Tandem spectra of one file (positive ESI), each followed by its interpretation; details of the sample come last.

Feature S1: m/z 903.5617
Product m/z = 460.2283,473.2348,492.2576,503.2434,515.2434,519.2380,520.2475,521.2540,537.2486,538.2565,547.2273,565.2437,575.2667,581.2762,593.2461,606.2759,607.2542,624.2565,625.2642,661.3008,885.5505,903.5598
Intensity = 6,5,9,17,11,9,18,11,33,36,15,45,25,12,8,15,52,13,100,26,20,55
ann = C32H30NO2+,-,-,-,-,-,C34H34NO4+,-,C32H33N4O4+,-,-,C33H33N4O5+,-,C34H37N4O5+,-,-,C35H35N4O6+,C35H36N4O7+•,C35H37N4O7+,C39H41N4O6+,C55H73N4O6+,C55H75N4O7+ (precursor)
Which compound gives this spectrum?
[M+H]+ of C55H74N4O7; a weak lead is C=Cc1c(C)c2cc3nc(c4c5nc(cc6[nH]c(cc1[nH]2)c(C)c6CC)C(C)=C5C(=O)OC4(O)C(=O)OC)C(CCC(=O)OCC=C(C)CCCC(C)CCCC(C)CCCC(C)C)C3C or something close to it. (p = 0.59). RT = 7.8 min.
Structure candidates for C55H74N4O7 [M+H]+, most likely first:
  59% C=Cc1c(C)c2cc3nc(c4c5nc(cc6[nH]c(cc1[nH]2)c(C)c6CC)C(C)=C5C(=O)OC4(O)C(=O)OC)C(CCC(=O)OCC=C(C)CCCC(C)CCCC(C)CCCC(C)C)C3C
  41% not listed

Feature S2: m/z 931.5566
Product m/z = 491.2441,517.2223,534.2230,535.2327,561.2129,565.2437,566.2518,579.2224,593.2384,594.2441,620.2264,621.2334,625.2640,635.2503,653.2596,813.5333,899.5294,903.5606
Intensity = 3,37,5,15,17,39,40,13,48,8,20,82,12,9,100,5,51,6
ann = -,-,C29H32N3O7+,-,C33H29N4O5+,C33H33N4O5+,-,C33H31N4O6+,C34H33N4O6+,-,C37H34NO8+,C35H33N4O7+,C35H37N4O7+,C36H35N4O7+,C36H37N4O8+,C52H69N4O4+,C55H71N4O7+,C55H75N4O7+
Best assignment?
Ion formula probably C56H75N4O8+. (p = 0.54). RT = 7.8 min.
Structure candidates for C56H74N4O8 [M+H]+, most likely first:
  16% C=CC1=C(C)C2=NC1=CC1=NC(=C(CC)C1=CO)C=C1N=C3C(=C1C)C(=O)OC(OC)(C(=O)OC)C3=C1NC(=C2)C(C)C1CCC(=O)OCC=C(C)CCCC(C)CCCC(C)CCCC(C)C
  13% C=CC1=C(C)C2=NC1=CC1=NC(=C(CC)C1=CO)C=C1N=C(C(C(=O)OC)=C1C)C(C(=O)C(=O)OC)=C1NC(=C2)C(C)C1CCC(=O)OCC=C(C)CCCC(C)CCCC(C)CCCC(C)C
  71% not listed

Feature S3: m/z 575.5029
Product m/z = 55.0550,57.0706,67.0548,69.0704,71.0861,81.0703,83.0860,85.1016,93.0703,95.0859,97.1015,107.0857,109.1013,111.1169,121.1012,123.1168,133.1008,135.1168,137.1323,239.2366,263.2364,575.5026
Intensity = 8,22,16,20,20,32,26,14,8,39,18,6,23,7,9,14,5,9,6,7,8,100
ann = C4H7+,C4H9+,C5H7+,C5H9+,C5H11+,C6H9+,C6H11+,C6H13+,C7H9+,C7H11+,C7H13+,C8H11+,C8H13+,C8H15+,-,C9H15+,C10H13+,C10H15+,C10H17+,C16H31O+,C18H31O+,C37H67O4+ (precursor)
Identity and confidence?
Ion C37H67O4+, likely [M+H-H2O]+ of C37H68O5; structure open. (p = 0.75). RT = 7.8 min

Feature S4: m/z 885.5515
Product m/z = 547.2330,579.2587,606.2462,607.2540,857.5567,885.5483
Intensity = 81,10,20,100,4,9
ann = C33H31N4O4+,C34H35N4O5+,C35H34N4O6+•,C35H35N4O6+,C54H73N4O5+,C55H73N4O6+ (precursor)
Best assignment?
[M+H]+ of C55H72N4O6; a weak lead is Pheophytin-b, C=Cc1c(C)c2cc3nc(c4c5[nH]c(cc6nc(cc1[nH]2)C(C=O)=C6CC)c(C)c5C(=O)C4C(=O)OC)C(CCC(=O)OCC=C(C)CCCC(C)CCCC(C)CCCC(C)C)C3C or something close to it. Likely class: Tetrapyrroles and derivatives. (p = 0.67). RT = 7.8 min.
Structure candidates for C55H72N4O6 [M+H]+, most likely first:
  67% Pheophytin-b, C=Cc1c(C)c2cc3nc(c4c5[nH]c(cc6nc(cc1[nH]2)C(C=O)=C6CC)c(C)c5C(=O)C4C(=O)OC)C(CCC(=O)OCC=C(C)CCCC(C)CCCC(C)CCCC(C)C)C3C
  33% not listed

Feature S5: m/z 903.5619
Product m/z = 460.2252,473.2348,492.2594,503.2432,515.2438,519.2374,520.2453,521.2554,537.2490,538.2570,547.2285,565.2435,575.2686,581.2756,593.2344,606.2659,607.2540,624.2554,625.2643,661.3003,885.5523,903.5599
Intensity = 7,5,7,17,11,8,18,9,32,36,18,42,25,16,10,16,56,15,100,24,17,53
ann = -,-,-,-,-,-,-,-,C32H33N4O4+,-,C30H33N3O7+•,C33H33N4O5+,C37H37NO5+•,C34H37N4O5+,-,-,C35H35N4O6+,C35H36N4O7+•,C35H37N4O7+,C39H41N4O6+,C55H73N4O6+,C55H75N4O7+ (precursor)
Annotation?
[M+H]+ of C55H74N4O7; a weak lead is C=Cc1c(C)c2cc3nc(c4c5nc(cc6[nH]c(cc1[nH]2)c(C)c6CC)C(C)=C5C(=O)OC4(O)C(=O)OC)C(CCC(=O)OCC=C(C)CCCC(C)CCCC(C)CCCC(C)C)C3C or something close to it. (p = 0.59). RT = 7.8 min.
Structure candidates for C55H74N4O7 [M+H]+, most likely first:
  59% C=Cc1c(C)c2cc3nc(c4c5nc(cc6[nH]c(cc1[nH]2)c(C)c6CC)C(C)=C5C(=O)OC4(O)C(=O)OC)C(CCC(=O)OCC=C(C)CCCC(C)CCCC(C)CCCC(C)C)C3C
  41% not listed

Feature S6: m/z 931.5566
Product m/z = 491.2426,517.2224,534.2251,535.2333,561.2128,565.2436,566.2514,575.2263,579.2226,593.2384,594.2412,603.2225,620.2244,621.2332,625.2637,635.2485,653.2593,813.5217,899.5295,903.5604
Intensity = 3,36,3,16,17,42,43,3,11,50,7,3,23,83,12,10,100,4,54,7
ann = -,-,-,-,C33H29N4O5+,C33H33N4O5+,-,-,C33H31N4O6+,C34H33N4O6+,-,-,C35H32N4O7+•,C35H33N4O7+,C35H37N4O7+,C36H35N4O7+,C36H37N4O8+,C53H69N2O5+,C55H71N4O7+,C55H75N4O7+
Annotation?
Ion formula probably C56H75N4O8+. (p = 0.54). RT = 7.8 min.
Structure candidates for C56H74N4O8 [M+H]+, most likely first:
  16% C=CC1=C(C)C2=NC1=CC1=NC(=C(CC)C1=CO)C=C1N=C3C(=C1C)C(=O)OC(OC)(C(=O)OC)C3=C1NC(=C2)C(C)C1CCC(=O)OCC=C(C)CCCC(C)CCCC(C)CCCC(C)C
  13% C=CC1=C(C)C2=NC1=CC1=NC(=C(CC)C1=CO)C=C1N=C(C(C(=O)OC)=C1C)C(C(=O)C(=O)OC)=C1NC(=C2)C(C)C1CCC(=O)OCC=C(C)CCCC(C)CCCC(C)CCCC(C)C
  71% not listed

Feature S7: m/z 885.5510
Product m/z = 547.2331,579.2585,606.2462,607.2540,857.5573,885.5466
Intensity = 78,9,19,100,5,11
ann = C33H31N4O4+,C34H35N4O5+,C35H34N4O6+•,C35H35N4O6+,C54H73N4O5+,C55H73N4O6+ (precursor)
Identity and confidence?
[M+H]+ of C55H72N4O6; a weak lead is Pheophytin-b, C=Cc1c(C)c2cc3nc(c4c5[nH]c(cc6nc(cc1[nH]2)C(C=O)=C6CC)c(C)c5C(=O)C4C(=O)OC)C(CCC(=O)OCC=C(C)CCCC(C)CCCC(C)CCCC(C)C)C3C or something close to it. Likely class: Tetrapyrroles and derivatives. (p = 0.67). RT = 7.9 min.
Structure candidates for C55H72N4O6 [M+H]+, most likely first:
  67% Pheophytin-b, C=Cc1c(C)c2cc3nc(c4c5[nH]c(cc6nc(cc1[nH]2)C(C=O)=C6CC)c(C)c5C(=O)C4C(=O)OC)C(CCC(=O)OCC=C(C)CCCC(C)CCCC(C)CCCC(C)C)C3C
  33% not listed

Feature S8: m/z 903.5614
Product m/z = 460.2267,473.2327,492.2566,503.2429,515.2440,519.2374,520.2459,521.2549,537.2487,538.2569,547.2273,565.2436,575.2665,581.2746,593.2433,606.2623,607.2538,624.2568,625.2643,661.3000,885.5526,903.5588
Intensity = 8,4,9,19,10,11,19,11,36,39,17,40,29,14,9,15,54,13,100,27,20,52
ann = C32H30NO2+,-,-,-,-,-,-,-,C32H33N4O4+,-,-,C33H33N4O5+,-,C34H37N4O5+,-,C38H38O7+•,C35H35N4O6+,C35H36N4O7+•,C35H37N4O7+,C39H41N4O6+,C55H73N4O6+,C55H75N4O7+ (precursor)
What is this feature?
[M+H]+ of C55H74N4O7; a weak lead is C=Cc1c(C)c2cc3nc(c4c5nc(cc6[nH]c(cc1[nH]2)c(C)c6CC)C(C)=C5C(=O)OC4(O)C(=O)OC)C(CCC(=O)OCC=C(C)CCCC(C)CCCC(C)CCCC(C)C)C3C or something close to it. (p = 0.59). RT = 7.9 min.
Structure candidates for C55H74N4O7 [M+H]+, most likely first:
  59% C=Cc1c(C)c2cc3nc(c4c5nc(cc6[nH]c(cc1[nH]2)c(C)c6CC)C(C)=C5C(=O)OC4(O)C(=O)OC)C(CCC(=O)OCC=C(C)CCCC(C)CCCC(C)CCCC(C)C)C3C
  41% not listed

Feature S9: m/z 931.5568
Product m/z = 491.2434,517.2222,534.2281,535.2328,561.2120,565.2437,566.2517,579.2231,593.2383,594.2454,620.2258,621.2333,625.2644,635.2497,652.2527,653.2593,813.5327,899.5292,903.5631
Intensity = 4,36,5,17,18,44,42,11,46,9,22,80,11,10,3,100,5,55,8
ann = -,-,C34H32NO5+,-,C33H29N4O5+,C33H33N4O5+,-,C33H31N4O6+,C34H33N4O6+,-,C37H34NO8+,C35H33N4O7+,C35H37N4O7+,C36H35N4O7+,-,C36H37N4O8+,-,C55H71N4O7+,C55H75N4O7+
Identity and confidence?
Ion formula probably C56H75N4O8+. (p = 0.54). RT = 7.9 min.
Structure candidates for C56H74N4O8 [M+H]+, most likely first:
  16% C=CC1=C(C)C2=NC1=CC1=NC(=C(CC)C1=CO)C=C1N=C3C(=C1C)C(=O)OC(OC)(C(=O)OC)C3=C1NC(=C2)C(C)C1CCC(=O)OCC=C(C)CCCC(C)CCCC(C)CCCC(C)C
  13% C=CC1=C(C)C2=NC1=CC1=NC(=C(CC)C1=CO)C=C1N=C(C(C(=O)OC)=C1C)C(C(=O)C(=O)OC)=C1NC(=C2)C(C)C1CCC(=O)OCC=C(C)CCCC(C)CCCC(C)CCCC(C)C
  71% not listed

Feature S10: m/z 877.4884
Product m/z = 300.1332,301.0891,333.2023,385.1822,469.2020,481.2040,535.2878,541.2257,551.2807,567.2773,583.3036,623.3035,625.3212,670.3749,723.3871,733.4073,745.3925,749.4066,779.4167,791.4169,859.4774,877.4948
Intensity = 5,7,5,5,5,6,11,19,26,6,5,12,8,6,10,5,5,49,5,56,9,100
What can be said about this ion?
Neutral losses: H2O to 859.4774. RT = 7.9 min

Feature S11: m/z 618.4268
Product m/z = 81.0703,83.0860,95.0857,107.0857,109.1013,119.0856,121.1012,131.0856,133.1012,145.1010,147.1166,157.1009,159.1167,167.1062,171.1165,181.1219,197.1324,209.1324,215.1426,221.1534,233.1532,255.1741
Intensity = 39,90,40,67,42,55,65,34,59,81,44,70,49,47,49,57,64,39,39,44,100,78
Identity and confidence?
Tentative formulas, best first: C36H61NO5P+, score 0.25. Fragments with one fitting formula: 171.1165 C13H15+, 159.1167 C12H15+, 157.1009 C12H13+, 147.1166 C11H15+, 145.1010 C11H13+, 133.1012 C10H13+, 131.0856 C10H11+, 119.0856 C9H11+, 109.1013 C8H13+, 107.0857 C8H11+, 95.0857 C7H11+, 83.0860 C6H11+, 81.0703 C6H9+. RT = 7.9 min

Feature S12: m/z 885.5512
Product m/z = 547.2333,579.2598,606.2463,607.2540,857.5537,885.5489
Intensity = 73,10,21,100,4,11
ann = C33H31N4O4+,C34H35N4O5+,C35H34N4O6+•,C35H35N4O6+,C54H73N4O5+,C55H73N4O6+ (precursor)
Which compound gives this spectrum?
[M+H]+ of C55H72N4O6; a weak lead is Pheophytin-b, C=Cc1c(C)c2cc3nc(c4c5[nH]c(cc6nc(cc1[nH]2)C(C=O)=C6CC)c(C)c5C(=O)C4C(=O)OC)C(CCC(=O)OCC=C(C)CCCC(C)CCCC(C)CCCC(C)C)C3C or something close to it. Likely class: Tetrapyrroles and derivatives. (p = 0.67). RT = 7.9 min.
Structure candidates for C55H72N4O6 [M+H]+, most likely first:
  67% Pheophytin-b, C=Cc1c(C)c2cc3nc(c4c5[nH]c(cc6nc(cc1[nH]2)C(C=O)=C6CC)c(C)c5C(=O)C4C(=O)OC)C(CCC(=O)OCC=C(C)CCCC(C)CCCC(C)CCCC(C)C)C3C
  33% not listed

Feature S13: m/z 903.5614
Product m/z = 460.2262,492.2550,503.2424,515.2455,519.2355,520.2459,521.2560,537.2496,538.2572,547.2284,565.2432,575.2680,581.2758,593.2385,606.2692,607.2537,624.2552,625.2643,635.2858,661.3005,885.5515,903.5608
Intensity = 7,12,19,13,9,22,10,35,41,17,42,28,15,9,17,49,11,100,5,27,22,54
ann = C32H30NO2+,-,-,-,-,-,-,C32H33N4O4+,C34H36NO5+,-,C33H33N4O5+,C37H37NO5+•,C34H37N4O5+,C34H33N4O6+,-,C35H35N4O6+,C35H36N4O7+•,C35H37N4O7+,C37H39N4O6+,C39H41N4O6+,C55H73N4O6+,C55H75N4O7+ (precursor)
What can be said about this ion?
[M+H]+ of C55H74N4O7; a weak lead is C=Cc1c(C)c2cc3nc(c4c5nc(cc6[nH]c(cc1[nH]2)c(C)c6CC)C(C)=C5C(=O)OC4(O)C(=O)OC)C(CCC(=O)OCC=C(C)CCCC(C)CCCC(C)CCCC(C)C)C3C or something close to it. (p = 0.59). RT = 7.9 min.
Structure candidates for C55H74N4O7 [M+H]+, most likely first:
  59% C=Cc1c(C)c2cc3nc(c4c5nc(cc6[nH]c(cc1[nH]2)c(C)c6CC)C(C)=C5C(=O)OC4(O)C(=O)OC)C(CCC(=O)OCC=C(C)CCCC(C)CCCC(C)CCCC(C)C)C3C
  41% not listed

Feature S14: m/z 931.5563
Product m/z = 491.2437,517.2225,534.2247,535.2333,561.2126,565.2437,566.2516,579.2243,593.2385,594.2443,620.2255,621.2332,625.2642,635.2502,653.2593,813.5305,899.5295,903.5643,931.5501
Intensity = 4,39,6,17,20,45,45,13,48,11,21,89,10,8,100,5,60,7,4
ann = -,-,-,-,C33H29N4O5+,C33H33N4O5+,-,C33H31N4O6+,C34H33N4O6+,-,C37H34NO8+,C35H33N4O7+,C35H37N4O7+,C36H35N4O7+,C36H37N4O8+,-,C55H71N4O7+,C55H75N4O7+,C56H75N4O8+ (precursor)
What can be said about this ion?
Ion formula probably C56H75N4O8+. (p = 0.54). RT = 7.9 min.
Structure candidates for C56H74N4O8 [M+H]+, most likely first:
  16% C=CC1=C(C)C2=NC1=CC1=NC(=C(CC)C1=CO)C=C1N=C3C(=C1C)C(=O)OC(OC)(C(=O)OC)C3=C1NC(=C2)C(C)C1CCC(=O)OCC=C(C)CCCC(C)CCCC(C)CCCC(C)C
  13% C=CC1=C(C)C2=NC1=CC1=NC(=C(CC)C1=CO)C=C1N=C(C(C(=O)OC)=C1C)C(C(=O)C(=O)OC)=C1NC(=C2)C(C)C1CCC(=O)OCC=C(C)CCCC(C)CCCC(C)CCCC(C)C
  71% not listed

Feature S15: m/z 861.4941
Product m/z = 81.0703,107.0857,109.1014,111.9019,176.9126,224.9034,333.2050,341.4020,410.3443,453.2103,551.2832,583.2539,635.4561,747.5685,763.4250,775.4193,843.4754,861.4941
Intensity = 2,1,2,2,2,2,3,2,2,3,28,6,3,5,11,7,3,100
ann = C6H9+,C8H11+,C8H13+,-,-,-,C20H29O4+,-,-,-,-,-,-,-,-,-,-,C45H74NaO14+ (precursor)
What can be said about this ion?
Ion formula probably C45H74NaO14+. A better scan would help confirm this. (p = 0.72). RT = 7.9 min

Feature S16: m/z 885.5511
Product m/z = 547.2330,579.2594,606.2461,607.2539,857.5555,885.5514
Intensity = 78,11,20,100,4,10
ann = C33H31N4O4+,C34H35N4O5+,C35H34N4O6+•,C35H35N4O6+,-,C55H73N4O6+ (precursor)
Best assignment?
[M+H]+ of C55H72N4O6; a weak lead is Pheophytin-b, C=Cc1c(C)c2cc3nc(c4c5[nH]c(cc6nc(cc1[nH]2)C(C=O)=C6CC)c(C)c5C(=O)C4C(=O)OC)C(CCC(=O)OCC=C(C)CCCC(C)CCCC(C)CCCC(C)C)C3C or something close to it. Likely class: Tetrapyrroles and derivatives. (p = 0.67). RT = 7.9 min.
Structure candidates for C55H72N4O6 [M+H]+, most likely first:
  67% Pheophytin-b, C=Cc1c(C)c2cc3nc(c4c5[nH]c(cc6nc(cc1[nH]2)C(C=O)=C6CC)c(C)c5C(=O)C4C(=O)OC)C(CCC(=O)OCC=C(C)CCCC(C)CCCC(C)CCCC(C)C)C3C
  33% not listed

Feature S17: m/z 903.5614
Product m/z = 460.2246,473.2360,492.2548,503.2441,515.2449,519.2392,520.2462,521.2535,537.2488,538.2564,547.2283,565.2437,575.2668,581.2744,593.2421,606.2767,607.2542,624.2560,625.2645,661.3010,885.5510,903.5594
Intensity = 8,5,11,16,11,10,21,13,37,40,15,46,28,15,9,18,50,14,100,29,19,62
ann = -,-,C33H34NO3+,-,C33H31N4O2+,-,-,-,C32H33N4O4+,-,-,C33H33N4O5+,-,C34H37N4O5+,-,-,C35H35N4O6+,C35H36N4O7+•,C35H37N4O7+,C39H41N4O6+,C55H73N4O6+,C55H75N4O7+ (precursor)
Annotation?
[M+H]+ of C55H74N4O7; a weak lead is C=Cc1c(C)c2cc3nc(c4c5nc(cc6[nH]c(cc1[nH]2)c(C)c6CC)C(C)=C5C(=O)OC4(O)C(=O)OC)C(CCC(=O)OCC=C(C)CCCC(C)CCCC(C)CCCC(C)C)C3C or something close to it. (p = 0.59). RT = 7.9 min.
Structure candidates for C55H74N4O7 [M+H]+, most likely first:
  59% C=Cc1c(C)c2cc3nc(c4c5nc(cc6[nH]c(cc1[nH]2)c(C)c6CC)C(C)=C5C(=O)OC4(O)C(=O)OC)C(CCC(=O)OCC=C(C)CCCC(C)CCCC(C)CCCC(C)C)C3C
  41% not listed

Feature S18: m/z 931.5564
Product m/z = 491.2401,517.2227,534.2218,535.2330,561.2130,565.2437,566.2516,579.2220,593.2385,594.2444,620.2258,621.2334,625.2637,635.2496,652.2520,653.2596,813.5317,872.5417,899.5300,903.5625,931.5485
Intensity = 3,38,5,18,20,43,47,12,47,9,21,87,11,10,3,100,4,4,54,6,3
ann = -,-,C29H32N3O7+,-,C33H29N4O5+,C33H33N4O5+,-,C33H31N4O6+,C34H33N4O6+,-,C37H34NO8+,C35H33N4O7+,C35H37N4O7+,C36H35N4O7+,-,C36H37N4O8+,-,-,C55H71N4O7+,C55H75N4O7+,C56H75N4O8+ (precursor)
Annotation?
Ion formula probably C56H75N4O8+. (p = 0.54). RT = 7.9 min.
Structure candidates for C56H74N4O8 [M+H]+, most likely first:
  16% C=CC1=C(C)C2=NC1=CC1=NC(=C(CC)C1=CO)C=C1N=C3C(=C1C)C(=O)OC(OC)(C(=O)OC)C3=C1NC(=C2)C(C)C1CCC(=O)OCC=C(C)CCCC(C)CCCC(C)CCCC(C)C
  13% C=CC1=C(C)C2=NC1=CC1=NC(=C(CC)C1=CO)C=C1N=C(C(C(=O)OC)=C1C)C(C(=O)C(=O)OC)=C1NC(=C2)C(C)C1CCC(=O)OCC=C(C)CCCC(C)CCCC(C)CCCC(C)C
  71% not listed

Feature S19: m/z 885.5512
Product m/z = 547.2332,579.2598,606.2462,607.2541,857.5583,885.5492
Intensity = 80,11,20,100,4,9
ann = C33H31N4O4+,C34H35N4O5+,C35H34N4O6+•,C35H35N4O6+,-,C55H73N4O6+ (precursor)
Identity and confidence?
[M+H]+ of C55H72N4O6; a weak lead is Pheophytin-b, C=Cc1c(C)c2cc3nc(c4c5[nH]c(cc6nc(cc1[nH]2)C(C=O)=C6CC)c(C)c5C(=O)C4C(=O)OC)C(CCC(=O)OCC=C(C)CCCC(C)CCCC(C)CCCC(C)C)C3C or something close to it. Likely class: Tetrapyrroles and derivatives. (p = 0.67). RT = 7.9 min.
Structure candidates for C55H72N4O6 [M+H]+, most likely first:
  67% Pheophytin-b, C=Cc1c(C)c2cc3nc(c4c5[nH]c(cc6nc(cc1[nH]2)C(C=O)=C6CC)c(C)c5C(=O)C4C(=O)OC)C(CCC(=O)OCC=C(C)CCCC(C)CCCC(C)CCCC(C)C)C3C
  33% not listed

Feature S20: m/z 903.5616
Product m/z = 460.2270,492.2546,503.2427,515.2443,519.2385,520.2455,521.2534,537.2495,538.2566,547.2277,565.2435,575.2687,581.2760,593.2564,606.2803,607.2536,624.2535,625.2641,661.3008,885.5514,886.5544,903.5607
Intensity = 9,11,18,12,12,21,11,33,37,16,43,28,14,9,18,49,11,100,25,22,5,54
ann = C32H30NO2+,C33H34NO3+,-,-,-,-,-,C32H33N4O4+,-,-,C33H33N4O5+,C37H37NO5+•,C34H37N4O5+,-,-,C35H35N4O6+,-,C35H37N4O7+,C39H41N4O6+,C55H73N4O6+,-,C55H75N4O7+ (precursor)
Best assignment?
[M+H]+ of C55H74N4O7; a weak lead is C=Cc1c(C)c2cc3nc(c4c5nc(cc6[nH]c(cc1[nH]2)c(C)c6CC)C(C)=C5C(=O)OC4(O)C(=O)OC)C(CCC(=O)OCC=C(C)CCCC(C)CCCC(C)CCCC(C)C)C3C or something close to it. (p = 0.59). RT = 7.9 min.
Structure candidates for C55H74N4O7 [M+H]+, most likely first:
  59% C=Cc1c(C)c2cc3nc(c4c5nc(cc6[nH]c(cc1[nH]2)c(C)c6CC)C(C)=C5C(=O)OC4(O)C(=O)OC)C(CCC(=O)OCC=C(C)CCCC(C)CCCC(C)CCCC(C)C)C3C
  41% not listed

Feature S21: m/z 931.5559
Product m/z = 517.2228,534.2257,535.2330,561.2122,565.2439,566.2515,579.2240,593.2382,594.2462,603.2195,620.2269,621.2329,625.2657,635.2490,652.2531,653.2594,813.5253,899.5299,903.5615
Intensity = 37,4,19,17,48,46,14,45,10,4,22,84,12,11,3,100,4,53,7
ann = -,-,-,C33H29N4O5+,C33H33N4O5+,-,C33H31N4O6+,C34H33N4O6+,C36H36NO7+,-,C37H34NO8+,C35H33N4O7+,C35H37N4O7+,C36H35N4O7+,-,C36H37N4O8+,-,C55H71N4O7+,C55H75N4O7+
Which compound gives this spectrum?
Ion formula probably C56H75N4O8+. (p = 0.54). RT = 7.9 min.
Structure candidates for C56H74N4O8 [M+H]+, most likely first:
  16% C=CC1=C(C)C2=NC1=CC1=NC(=C(CC)C1=CO)C=C1N=C3C(=C1C)C(=O)OC(OC)(C(=O)OC)C3=C1NC(=C2)C(C)C1CCC(=O)OCC=C(C)CCCC(C)CCCC(C)CCCC(C)C
  13% C=CC1=C(C)C2=NC1=CC1=NC(=C(CC)C1=CO)C=C1N=C(C(C(=O)OC)=C1C)C(C(=O)C(=O)OC)=C1NC(=C2)C(C)C1CCC(=O)OCC=C(C)CCCC(C)CCCC(C)CCCC(C)C
  71% not listed

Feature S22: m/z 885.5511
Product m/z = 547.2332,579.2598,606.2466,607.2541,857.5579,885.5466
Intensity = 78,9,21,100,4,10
ann = C33H31N4O4+,C34H35N4O5+,C35H34N4O6+•,C35H35N4O6+,C54H73N4O5+,C55H73N4O6+ (precursor)
Which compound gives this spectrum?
[M+H]+ of C55H72N4O6; a weak lead is Pheophytin-b, C=Cc1c(C)c2cc3nc(c4c5[nH]c(cc6nc(cc1[nH]2)C(C=O)=C6CC)c(C)c5C(=O)C4C(=O)OC)C(CCC(=O)OCC=C(C)CCCC(C)CCCC(C)CCCC(C)C)C3C or something close to it. Likely class: Tetrapyrroles and derivatives. (p = 0.67). RT = 7.9 min.
Structure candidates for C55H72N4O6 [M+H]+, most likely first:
  67% Pheophytin-b, C=Cc1c(C)c2cc3nc(c4c5[nH]c(cc6nc(cc1[nH]2)C(C=O)=C6CC)c(C)c5C(=O)C4C(=O)OC)C(CCC(=O)OCC=C(C)CCCC(C)CCCC(C)CCCC(C)C)C3C
  33% not listed

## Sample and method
Source: Cladrastis kentukea
MS platform: Orbitrap Fusion
Study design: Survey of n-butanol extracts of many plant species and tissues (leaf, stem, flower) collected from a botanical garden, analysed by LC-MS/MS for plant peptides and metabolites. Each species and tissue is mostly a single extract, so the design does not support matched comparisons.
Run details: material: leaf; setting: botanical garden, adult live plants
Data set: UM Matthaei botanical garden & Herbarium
